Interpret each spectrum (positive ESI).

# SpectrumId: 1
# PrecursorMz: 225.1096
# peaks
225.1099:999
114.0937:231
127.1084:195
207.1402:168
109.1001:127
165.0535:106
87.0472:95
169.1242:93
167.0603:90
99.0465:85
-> Ion formula probably C10H18NaO4+. A better scan would help confirm this. Observed at 70 s.

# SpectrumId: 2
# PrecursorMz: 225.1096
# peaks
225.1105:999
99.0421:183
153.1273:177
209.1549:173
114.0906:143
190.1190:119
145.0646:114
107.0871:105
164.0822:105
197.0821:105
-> Ion formula probably C10H18NaO4+. Observed at 73 s.

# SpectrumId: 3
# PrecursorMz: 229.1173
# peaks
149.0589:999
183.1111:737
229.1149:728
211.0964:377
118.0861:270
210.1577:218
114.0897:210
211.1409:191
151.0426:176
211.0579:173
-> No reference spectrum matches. No formula scored well. Neutral losses: CH2O2 to 183.1111. Low-mass fragments fit 118.0861 C5H12NO2+. Observed at 76 s.

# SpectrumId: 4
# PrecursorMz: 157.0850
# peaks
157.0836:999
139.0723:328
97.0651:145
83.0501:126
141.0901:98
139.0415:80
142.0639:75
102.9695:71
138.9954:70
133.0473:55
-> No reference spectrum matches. No formula scored well. Low-mass fragments fit 97.0651 C6H9O+, 83.0501 C5H7O+. Observed at 78 s.

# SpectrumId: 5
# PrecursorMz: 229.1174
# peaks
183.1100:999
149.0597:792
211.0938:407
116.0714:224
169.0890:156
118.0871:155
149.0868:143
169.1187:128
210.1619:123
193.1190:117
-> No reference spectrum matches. No formula scored well. Low-mass fragments fit 118.0871 C5H12NO2+, 116.0714 C5H10NO2+. Observed at 80 s.

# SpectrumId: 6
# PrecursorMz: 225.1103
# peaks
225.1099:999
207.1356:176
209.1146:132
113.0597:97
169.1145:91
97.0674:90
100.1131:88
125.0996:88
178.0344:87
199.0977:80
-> Ion formula probably C10H18NaO4+. A better scan would help confirm this. Observed at 81 s.

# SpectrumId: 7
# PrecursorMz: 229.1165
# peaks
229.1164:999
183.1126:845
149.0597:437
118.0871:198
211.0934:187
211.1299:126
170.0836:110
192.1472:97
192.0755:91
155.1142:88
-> C10H17N2O4+; most likely C10H16N2O4 as [M+H]+. No structure assigned. Class: Carboxylic acids and derivatives. A better scan would help confirm this. (p = 0.86). Observed at 87 s.
Candidates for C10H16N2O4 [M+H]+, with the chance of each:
  Pyroglutamylvaline, CC(C)C(NC(=O)C1CCC(=O)N1)C(=O)O: 17%
  none of these: 83%
Annotated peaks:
  229.1164 = precursor
  183.1126 = C9H15N2O2+ (CH2O2 lost)
  149.0597 = C9H9O2+ (CH8N2O2 lost)
  118.0871 = C5H12NO2+

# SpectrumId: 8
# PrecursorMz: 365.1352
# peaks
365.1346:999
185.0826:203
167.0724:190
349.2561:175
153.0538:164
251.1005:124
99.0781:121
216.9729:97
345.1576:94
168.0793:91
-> Composition C20H22NaO5+; not identified further. This ion alone may not settle the call. Observed at 92 s.

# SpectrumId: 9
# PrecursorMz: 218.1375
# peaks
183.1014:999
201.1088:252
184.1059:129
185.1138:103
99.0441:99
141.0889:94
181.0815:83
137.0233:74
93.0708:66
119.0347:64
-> C10H20NO4+; most likely C10H16O4 as [M+NH4]+. No structure assigned. A better scan would help confirm this. (p = 0.89). Observed at 93 s.
Candidates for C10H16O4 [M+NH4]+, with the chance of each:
  6,9-dioxo-decanoic acid, CC(=O)CCC(=O)CCCCC(=O)O: 5%
  2-[1-(carboxymethyl)cyclohexyl]acetic acid, O=C(O)CC1(CC(=O)O)CCCCC1: 3%
  CC12CCC3(C)C(C)(OOC3(C)O1)O2: 3%
  none of these: 89%
Annotated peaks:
  183.1014 = C10H15O3+ (H2O + NH3 lost)
  119.0347 = C4H7O4+ (C6H13N lost)
  99.0441 = C5H7O2+
  93.0708 = C7H9+

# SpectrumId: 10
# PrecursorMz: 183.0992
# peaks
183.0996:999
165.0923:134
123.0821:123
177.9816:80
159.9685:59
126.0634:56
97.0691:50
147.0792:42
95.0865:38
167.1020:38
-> Ion formula probably C6H11N6O+. Observed at 95 s.

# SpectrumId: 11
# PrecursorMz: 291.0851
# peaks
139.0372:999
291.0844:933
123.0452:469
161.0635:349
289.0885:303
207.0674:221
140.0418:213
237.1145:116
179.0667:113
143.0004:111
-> Composition C15H15O6+; not identified further. Some main peaks are unassigned, so the spectrum may be mixed. Observed at 97 s.

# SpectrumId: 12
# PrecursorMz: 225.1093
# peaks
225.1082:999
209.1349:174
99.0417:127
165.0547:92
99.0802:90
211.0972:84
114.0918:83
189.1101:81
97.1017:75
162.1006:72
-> Ion formula probably C10H18NaO4+. A better scan would help confirm this. Observed at 97 s.

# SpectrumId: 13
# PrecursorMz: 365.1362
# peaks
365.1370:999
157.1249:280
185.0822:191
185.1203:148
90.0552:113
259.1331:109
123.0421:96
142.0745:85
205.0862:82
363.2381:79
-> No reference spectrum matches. No formula scored well. Low-mass fragments fit 90.0552 C3H8NO2+. Observed at 97 s.

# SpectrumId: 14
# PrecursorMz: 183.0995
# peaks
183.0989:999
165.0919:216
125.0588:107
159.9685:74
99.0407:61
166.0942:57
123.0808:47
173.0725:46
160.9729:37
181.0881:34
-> Ion formula probably C6H11N6O+. A better scan would help confirm this. Observed at 97 s.

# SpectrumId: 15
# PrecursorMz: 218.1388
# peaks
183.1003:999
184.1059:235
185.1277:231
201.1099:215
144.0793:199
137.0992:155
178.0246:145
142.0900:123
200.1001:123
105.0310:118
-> Composition C10H20NO4+; not identified further. Observed at 98 s.

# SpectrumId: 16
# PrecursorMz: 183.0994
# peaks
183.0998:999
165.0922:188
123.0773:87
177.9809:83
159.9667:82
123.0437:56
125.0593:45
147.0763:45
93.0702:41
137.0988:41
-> Ion formula probably C6H11N6O+. Observed at 99 s.

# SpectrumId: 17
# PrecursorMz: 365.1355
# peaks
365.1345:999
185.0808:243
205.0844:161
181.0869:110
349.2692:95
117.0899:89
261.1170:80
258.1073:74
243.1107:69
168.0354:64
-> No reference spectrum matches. Candidate ion formulas, none certain: C14H25N2O7S+, score 0.11. Observed at 100 s.

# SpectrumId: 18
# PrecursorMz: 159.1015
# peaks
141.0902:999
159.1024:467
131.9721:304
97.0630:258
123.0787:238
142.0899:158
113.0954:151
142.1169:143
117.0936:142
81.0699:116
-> C8H15O3+; most likely C8H14O3 as [M+H]+. No structure assigned. A better scan would help confirm this. (p = 0.81). Observed at 103 s.
Annotated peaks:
  159.1024 = precursor
  141.0902 = C8H13O2+ (H2O lost)
  113.0954 = C7H13O+ (CH2O2 lost)
  81.0699 = C6H9+ (C2H6O3 lost)

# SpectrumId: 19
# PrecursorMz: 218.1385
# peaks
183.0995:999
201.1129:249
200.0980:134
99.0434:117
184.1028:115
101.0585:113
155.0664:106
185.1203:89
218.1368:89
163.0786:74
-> Composition C10H20NO4+; not identified further. Observed at 103 s.

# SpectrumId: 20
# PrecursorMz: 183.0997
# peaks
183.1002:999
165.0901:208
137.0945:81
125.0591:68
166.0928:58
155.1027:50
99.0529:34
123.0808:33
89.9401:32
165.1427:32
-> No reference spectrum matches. No formula scored well. Neutral losses: CH2O2 to 137.0945. Observed at 104 s.

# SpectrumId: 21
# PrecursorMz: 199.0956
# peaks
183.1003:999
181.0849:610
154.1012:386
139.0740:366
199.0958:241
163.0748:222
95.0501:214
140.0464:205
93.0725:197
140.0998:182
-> Ion formula probably C10H15O4+. Observed at 105 s.

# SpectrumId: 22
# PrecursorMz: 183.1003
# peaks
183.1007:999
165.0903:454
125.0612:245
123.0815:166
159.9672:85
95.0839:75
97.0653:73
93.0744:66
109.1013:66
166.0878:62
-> Composition C10H15O3+; not identified further. A better scan would help confirm this. Observed at 105 s.

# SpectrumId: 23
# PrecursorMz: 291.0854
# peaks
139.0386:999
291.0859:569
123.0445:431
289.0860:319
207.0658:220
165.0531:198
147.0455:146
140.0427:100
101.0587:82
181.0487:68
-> C15H15O6+; most likely C15H14O6 as [M+H]+. No structure assigned. A better scan would help confirm this. (p = 0.77). Observed at 106 s.
Candidates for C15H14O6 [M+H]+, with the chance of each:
  epicatechin, Oc1cc(O)c2c(c1)OC(c1ccc(O)c(O)c1)C(O)C2: 32%
  2-(2,3-dihydroxyphenyl)-3,4-dihydro-2H-chromene-3,5,7-triol, Oc1cc(O)c2c(c1)OC(c1cccc(O)c1O)C(O)C2: 10%
  O=C1C=CC(C2Oc3cc(O)cc(O)c3CC2O)CC1=O: 6%
  none of these: 52%
Annotated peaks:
  291.0859 = precursor
  207.0658 = C11H11O4+ (C4H4O2 lost)
  181.0487 = C9H9O4+
  165.0531 = C9H9O3+
  139.0386 = C7H7O3+
  123.0445 = C7H7O2+
  101.0587 = C5H9O2+

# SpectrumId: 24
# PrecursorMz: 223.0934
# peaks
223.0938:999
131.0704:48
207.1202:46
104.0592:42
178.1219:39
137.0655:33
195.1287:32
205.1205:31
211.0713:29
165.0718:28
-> Ion formula probably C10H16NaO4+. A better scan would help confirm this. Observed at 107 s.

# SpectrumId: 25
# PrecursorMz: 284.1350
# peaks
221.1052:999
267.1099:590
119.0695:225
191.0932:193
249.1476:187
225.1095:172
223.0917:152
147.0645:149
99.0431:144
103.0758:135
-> Ion formula probably C11H18N5O4+. Observed at 108 s.

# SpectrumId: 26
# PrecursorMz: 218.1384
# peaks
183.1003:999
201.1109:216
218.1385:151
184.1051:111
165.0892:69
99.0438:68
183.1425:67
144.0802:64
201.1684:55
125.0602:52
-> Composition C10H20NO4+; not identified further. A better scan would help confirm this. (p = 0.98). Observed at 111 s.
Annotated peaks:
  218.1385 = precursor
  201.1109 = C10H17O4+ (NH3 lost)
  183.1003 = C10H15O3+ (H2O + NH3 lost)
  125.0602 = C7H9O2+ (C3H11NO2 lost)
  99.0438 = C5H7O2+

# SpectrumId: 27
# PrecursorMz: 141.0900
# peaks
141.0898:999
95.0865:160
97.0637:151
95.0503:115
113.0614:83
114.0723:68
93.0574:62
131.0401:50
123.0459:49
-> Ion formula probably C8H13O2+. Observed at 113 s.

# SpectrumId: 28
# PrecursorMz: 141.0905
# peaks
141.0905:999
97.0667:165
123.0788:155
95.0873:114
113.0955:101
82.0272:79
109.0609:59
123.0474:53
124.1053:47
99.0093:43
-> C8H13O2+; most likely C8H12O2 as [M+H]+. No structure assigned. Observed at 114 s.

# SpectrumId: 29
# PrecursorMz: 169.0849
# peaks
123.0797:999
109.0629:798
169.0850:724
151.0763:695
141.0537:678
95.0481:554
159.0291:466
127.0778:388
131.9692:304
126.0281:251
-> Composition C9H13O3+; not identified further. Observed at 119 s.

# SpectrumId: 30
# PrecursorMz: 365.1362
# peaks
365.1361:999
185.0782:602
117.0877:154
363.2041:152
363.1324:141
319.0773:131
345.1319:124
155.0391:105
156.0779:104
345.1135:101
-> Ion formula probably C20H22NaO5+. This ion alone may not settle the call. Observed at 120 s.

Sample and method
Species named by the depositors: Homo sapiens
Instrument: maXis
Preparation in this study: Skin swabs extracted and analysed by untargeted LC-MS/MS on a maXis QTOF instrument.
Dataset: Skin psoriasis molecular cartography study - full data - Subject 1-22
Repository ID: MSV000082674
